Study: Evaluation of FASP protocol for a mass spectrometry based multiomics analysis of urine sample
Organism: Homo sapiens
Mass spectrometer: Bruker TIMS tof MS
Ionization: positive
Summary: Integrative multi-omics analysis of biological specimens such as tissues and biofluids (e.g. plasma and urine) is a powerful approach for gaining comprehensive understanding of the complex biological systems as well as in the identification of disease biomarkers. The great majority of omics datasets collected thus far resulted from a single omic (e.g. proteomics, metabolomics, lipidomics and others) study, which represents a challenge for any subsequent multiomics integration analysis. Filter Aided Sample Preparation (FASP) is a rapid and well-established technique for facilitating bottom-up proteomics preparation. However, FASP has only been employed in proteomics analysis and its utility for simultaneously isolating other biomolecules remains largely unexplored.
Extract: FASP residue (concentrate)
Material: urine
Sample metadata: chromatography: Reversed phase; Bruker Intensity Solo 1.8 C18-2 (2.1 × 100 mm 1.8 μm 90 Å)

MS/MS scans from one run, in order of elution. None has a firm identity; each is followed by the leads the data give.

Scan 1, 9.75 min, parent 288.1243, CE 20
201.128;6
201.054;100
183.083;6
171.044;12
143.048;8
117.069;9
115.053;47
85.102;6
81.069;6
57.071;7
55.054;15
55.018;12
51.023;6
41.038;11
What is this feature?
Fragments with one fitting formula: 55.054 C4H7+, 55.018 C3H3O+, 51.023 C4H3+, 41.038 C3H5+.

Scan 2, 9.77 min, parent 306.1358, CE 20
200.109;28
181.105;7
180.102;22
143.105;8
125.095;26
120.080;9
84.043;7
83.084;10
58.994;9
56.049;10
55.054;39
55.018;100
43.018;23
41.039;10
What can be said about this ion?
Fragments with one fitting formula: 120.080 C8H10N+, 56.049 C3H6N+, 55.054 C4H7+, 55.018 C3H3O+, 43.018 C2H3O+, 41.039 C3H5+. Candidate ion formulas, none certain: C13H24NO5S+ (score 0.26, explains 65%).

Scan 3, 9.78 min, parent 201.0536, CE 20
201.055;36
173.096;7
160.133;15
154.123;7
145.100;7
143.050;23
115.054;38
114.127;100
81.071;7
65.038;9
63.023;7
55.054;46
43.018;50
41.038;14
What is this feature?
Composition C12H9O3+; not identified further. A better scan would help confirm this.

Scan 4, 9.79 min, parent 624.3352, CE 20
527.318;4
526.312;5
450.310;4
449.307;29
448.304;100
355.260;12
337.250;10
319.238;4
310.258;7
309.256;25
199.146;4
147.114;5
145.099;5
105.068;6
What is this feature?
Likely formula C32H49NO11 ([M+H]+, ion C32H50NO11+). Class: Steroids and steroid derivatives. Estimated probability 0.88.
Fragment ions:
309.256 = C23H33+
337.250 = C24H33O+
448.304 = C26H42NO5+

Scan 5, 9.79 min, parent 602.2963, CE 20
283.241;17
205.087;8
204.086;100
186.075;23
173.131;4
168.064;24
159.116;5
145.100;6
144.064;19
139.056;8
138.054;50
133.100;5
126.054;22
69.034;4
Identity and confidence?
Ion formula probably C29H48NO10S+. Estimated probability 0.61.
Fragment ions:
126.054 = C6H8NO2+
133.100 = C10H13+
138.054 = C7H8NO2+
144.064 = C6H10NO3+
145.100 = C11H13+
159.116 = C12H15+
168.064 = C8H10NO3+
186.075 = C8H12NO4+
204.086 = C8H14NO5+
283.241 = C21H31+

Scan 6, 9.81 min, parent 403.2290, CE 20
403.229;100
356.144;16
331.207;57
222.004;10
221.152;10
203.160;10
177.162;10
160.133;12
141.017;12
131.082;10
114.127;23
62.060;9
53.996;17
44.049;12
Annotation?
Fragments with one fitting formula: 160.133 C8H18NO2+, 114.127 C7H16N+, 62.060 C2H8NO+.

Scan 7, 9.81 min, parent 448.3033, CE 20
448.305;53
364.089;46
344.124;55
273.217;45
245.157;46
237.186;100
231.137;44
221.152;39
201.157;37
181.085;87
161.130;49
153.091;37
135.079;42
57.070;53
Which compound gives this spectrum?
Ion formula probably C26H42NO5+.

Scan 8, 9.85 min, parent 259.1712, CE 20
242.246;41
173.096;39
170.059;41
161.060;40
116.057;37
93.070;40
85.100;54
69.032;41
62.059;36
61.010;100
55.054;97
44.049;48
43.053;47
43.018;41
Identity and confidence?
Fragments with one fitting formula: 93.070 C7H9+, 85.100 C6H13+, 55.054 C4H7+, 44.049 C2H6N+, 43.053 C3H7+, 43.018 C2H3O+.

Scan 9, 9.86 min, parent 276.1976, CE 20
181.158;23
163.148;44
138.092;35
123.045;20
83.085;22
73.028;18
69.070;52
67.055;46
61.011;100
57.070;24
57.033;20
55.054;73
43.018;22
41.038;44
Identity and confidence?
Candidate ion formulas, none certain: C14H30NO2S+ (score 0.63, explains 72%). The first would be C14H29NO2S as [M+H]+. If C14H30NO2S+: peaks explained: 181.158 C12H21O+, 163.148 C12H19+, 138.092 C8H12NO+, 83.085 C6H11+, 73.028 C3H5O2+, 69.070 C5H9+, 67.055 C5H7+, 61.011 C2H5S+, 57.070 C4H9+, 57.033 C3H5O+, 55.054 C4H7+, 43.018 C2H3O+, 41.038 C3H5+.

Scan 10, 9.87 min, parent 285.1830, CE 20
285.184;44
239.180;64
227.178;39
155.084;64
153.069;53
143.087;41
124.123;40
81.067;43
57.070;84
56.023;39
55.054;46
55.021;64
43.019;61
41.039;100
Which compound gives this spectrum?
Ion formula probably C19H25O2+.

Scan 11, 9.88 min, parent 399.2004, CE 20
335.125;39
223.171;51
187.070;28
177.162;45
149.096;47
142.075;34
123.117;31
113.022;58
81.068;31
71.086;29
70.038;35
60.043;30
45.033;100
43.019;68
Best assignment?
Fragments with one fitting formula: 149.096 C10H13O+, 123.117 C9H15+, 113.022 C5H5O3+, 71.086 C5H11+, 45.033 C2H5O+.

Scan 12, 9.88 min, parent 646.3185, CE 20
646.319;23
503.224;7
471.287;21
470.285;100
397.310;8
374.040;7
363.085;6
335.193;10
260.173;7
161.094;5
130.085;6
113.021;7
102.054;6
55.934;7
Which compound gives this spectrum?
Ion formula probably C32H49NNaO11+. This ion alone may not settle the call. Estimated probability 0.69.
Fragment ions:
102.054 = C4H8NO2+
113.021 = C3H6NaO3+
130.085 = C6H12NO2+
161.094 = C9H14NaO+
397.310 = C27H41O2+
470.285 = C26H41NNaO5+
646.319 = C32H49NNaO11+ (precursor)

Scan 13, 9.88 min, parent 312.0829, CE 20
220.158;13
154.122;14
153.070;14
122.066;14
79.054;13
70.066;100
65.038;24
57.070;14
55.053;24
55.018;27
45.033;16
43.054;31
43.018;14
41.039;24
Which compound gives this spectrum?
Ion formula probably C15H15NNaO5+. Estimated probability 0.54.
Fragment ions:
41.039 = C3H5+
43.018 = C2H3O+
43.054 = C3H7+
45.033 = C2H5O+
55.018 = C3H3O+
55.053 = C4H7+
57.070 = C4H9+
65.038 = C5H5+
70.066 = C4H8N+
79.054 = C6H7+
153.070 = C12H9+

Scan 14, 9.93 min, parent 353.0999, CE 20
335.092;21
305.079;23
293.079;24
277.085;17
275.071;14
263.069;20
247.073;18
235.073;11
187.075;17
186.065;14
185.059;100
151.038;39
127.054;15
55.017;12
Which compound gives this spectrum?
Ion formula probably C20H17O6+. Estimated probability 0.84.
Fragment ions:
127.054 = C10H7+
151.038 = C8H7O3+
185.059 = C12H9O2+
187.075 = C12H11O2+
263.069 = C17H11O3+ (C3H6O3 lost)
277.085 = C18H13O3+ (C2H4O3 lost)
293.079 = C18H13O4+ (C2H4O2 lost)
305.079 = C19H13O4+ (CH4O2 lost)

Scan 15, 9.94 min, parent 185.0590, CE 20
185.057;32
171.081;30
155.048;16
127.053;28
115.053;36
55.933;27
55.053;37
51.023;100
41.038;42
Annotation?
Ion formula probably C12H9O2+.

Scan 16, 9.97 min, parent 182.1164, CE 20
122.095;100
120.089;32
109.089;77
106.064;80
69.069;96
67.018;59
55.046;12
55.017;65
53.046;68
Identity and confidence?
Ion formula probably C10H16NO2+. Estimated probability 0.65.
Fragment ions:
55.017 = C3H3O+
67.018 = C4H3O+
69.069 = C5H9+
122.095 = C8H12N+ (C2H4O2 lost)

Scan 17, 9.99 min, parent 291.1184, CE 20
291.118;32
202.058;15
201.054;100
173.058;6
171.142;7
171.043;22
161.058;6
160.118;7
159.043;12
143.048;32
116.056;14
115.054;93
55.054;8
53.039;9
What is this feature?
Fragments with one fitting formula: 115.054 C9H7+, 55.054 C4H7+.

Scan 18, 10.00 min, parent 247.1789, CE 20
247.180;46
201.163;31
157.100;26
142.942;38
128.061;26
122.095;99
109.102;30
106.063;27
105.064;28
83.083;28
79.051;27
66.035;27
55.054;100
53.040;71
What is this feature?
Fragments with one fitting formula: 55.054 C4H7+.

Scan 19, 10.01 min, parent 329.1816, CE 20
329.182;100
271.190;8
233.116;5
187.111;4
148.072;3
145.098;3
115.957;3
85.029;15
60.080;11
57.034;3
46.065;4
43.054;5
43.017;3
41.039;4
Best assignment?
Fragments with one fitting formula: 85.029 C4H5O2+, 60.080 C3H10N+, 57.034 C3H5O+, 46.065 C2H8N+, 43.054 C3H7+, 43.017 C2H3O+, 41.039 C3H5+.

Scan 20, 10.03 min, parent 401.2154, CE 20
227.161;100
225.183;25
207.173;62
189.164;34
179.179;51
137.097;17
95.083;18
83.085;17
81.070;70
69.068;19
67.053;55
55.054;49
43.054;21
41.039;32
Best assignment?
Ion formula probably C20H33O8+. Estimated probability 0.59.
Fragment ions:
41.039 = C3H5+
43.054 = C3H7+
55.054 = C4H7+
81.070 = C6H9+
83.085 = C6H11+
179.179 = C13H23+
189.164 = C14H21+
207.173 = C14H23O+
225.183 = C14H25O2+

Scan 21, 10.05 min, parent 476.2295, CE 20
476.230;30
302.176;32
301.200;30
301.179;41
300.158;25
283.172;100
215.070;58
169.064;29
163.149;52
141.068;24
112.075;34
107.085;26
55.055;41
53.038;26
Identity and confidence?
Fragments with one fitting formula: 107.085 C8H11+, 55.055 C4H7+, 53.038 C4H5+.

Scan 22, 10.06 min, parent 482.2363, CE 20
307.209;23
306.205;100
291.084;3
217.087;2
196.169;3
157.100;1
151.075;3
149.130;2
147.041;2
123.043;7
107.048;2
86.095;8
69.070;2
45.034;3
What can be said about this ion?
Ion formula probably C24H36NO9+. This ion alone may not settle the call. Estimated probability 0.68.
Fragment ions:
86.095 = C5H12N+
306.205 = C18H28NO3+

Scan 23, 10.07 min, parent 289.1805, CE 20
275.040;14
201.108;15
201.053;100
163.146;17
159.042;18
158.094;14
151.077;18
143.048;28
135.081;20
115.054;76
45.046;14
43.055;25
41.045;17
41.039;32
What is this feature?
Fragments with one fitting formula: 115.054 C9H7+.

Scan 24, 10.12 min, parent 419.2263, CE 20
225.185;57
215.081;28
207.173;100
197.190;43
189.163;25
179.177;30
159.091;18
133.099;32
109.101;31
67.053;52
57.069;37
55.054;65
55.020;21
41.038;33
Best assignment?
Ion formula probably C20H35O9+. This ion alone may not settle the call. Estimated probability 0.56.
Fragment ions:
41.038 = C3H5+
55.054 = C4H7+
57.069 = C4H9+
67.053 = C5H7+
109.101 = C8H13+
189.163 = C14H21+
197.190 = C13H25O+
207.173 = C14H23O+

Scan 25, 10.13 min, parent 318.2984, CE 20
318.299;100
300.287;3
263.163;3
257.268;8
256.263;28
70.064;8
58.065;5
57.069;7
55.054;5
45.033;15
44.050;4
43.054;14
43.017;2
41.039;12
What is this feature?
Ion formula probably C18H40NO3+. Estimated probability 0.77.
Fragment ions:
41.039 = C3H5+
43.017 = C2H3O+
43.054 = C3H7+
44.050 = C2H6N+
45.033 = C2H5O+
55.054 = C4H7+
57.069 = C4H9+
58.065 = C3H8N+
70.064 = C4H8N+
256.263 = C16H34NO+ (C2H6O2 lost)
318.299 = C18H40NO3+ (precursor)

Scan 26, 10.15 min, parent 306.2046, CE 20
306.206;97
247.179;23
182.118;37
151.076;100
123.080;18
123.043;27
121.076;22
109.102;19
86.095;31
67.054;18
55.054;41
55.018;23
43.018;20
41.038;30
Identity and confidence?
Ion formula probably C18H28NO3+. Estimated probability 0.57.
Fragment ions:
41.038 = C3H5+
43.018 = C2H3O+
55.018 = C3H3O+
55.054 = C4H7+
67.054 = C5H7+
86.095 = C5H12N+
123.043 = C7H7O2+
123.080 = C8H11O+
151.076 = C9H11O2+
182.118 = C10H16NO2+
306.206 = C18H28NO3+ (precursor)

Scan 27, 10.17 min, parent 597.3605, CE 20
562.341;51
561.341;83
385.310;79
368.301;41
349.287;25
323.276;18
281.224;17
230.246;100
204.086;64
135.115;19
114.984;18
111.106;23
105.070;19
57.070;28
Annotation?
Ion formula probably C32H53O10+. A better scan would help confirm this.

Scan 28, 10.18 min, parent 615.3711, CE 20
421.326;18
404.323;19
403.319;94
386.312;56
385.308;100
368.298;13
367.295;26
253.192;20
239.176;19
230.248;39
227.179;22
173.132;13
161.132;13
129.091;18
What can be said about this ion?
Likely formula C32H54O11 ([M+H]+, ion C32H55O11+).

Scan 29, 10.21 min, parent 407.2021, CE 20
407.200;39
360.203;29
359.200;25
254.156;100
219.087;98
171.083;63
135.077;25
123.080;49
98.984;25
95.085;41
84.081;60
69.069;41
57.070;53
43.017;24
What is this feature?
Precursor loses CH4S to 359.200. Fragments with one fitting formula: 123.080 C8H11O+, 95.085 C7H11+, 84.081 C5H10N+, 69.069 C5H9+, 57.070 C4H9+, 43.017 C2H3O+.
